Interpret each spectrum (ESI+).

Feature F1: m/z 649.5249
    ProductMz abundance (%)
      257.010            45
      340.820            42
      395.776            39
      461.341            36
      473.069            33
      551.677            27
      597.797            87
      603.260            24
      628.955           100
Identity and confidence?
Likely inorganic or metal-containing ion. The spectrum may be mixed. Retention 46.0 min. Energy setting: 35.

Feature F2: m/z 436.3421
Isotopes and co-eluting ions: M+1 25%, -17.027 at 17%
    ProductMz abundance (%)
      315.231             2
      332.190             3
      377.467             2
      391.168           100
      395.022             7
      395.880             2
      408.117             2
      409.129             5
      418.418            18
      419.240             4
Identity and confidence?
Tentative composition C26H46NO4+. Much of the strong signal is not assigned to this ion. Retention 46.2 min. Energy setting: 35.

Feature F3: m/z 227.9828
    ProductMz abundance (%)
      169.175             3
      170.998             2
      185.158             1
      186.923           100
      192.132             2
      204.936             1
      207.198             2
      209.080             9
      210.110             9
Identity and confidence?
Likely inorganic or metal-containing ion. This scan alone may not settle the call. Retention 46.7 min. Energy setting: 35.

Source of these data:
MS platform: LTQ-FT (Thermo Fisher Scientific)
This injection: blank injection
Data set: LC-MS analysis of parsley
Repository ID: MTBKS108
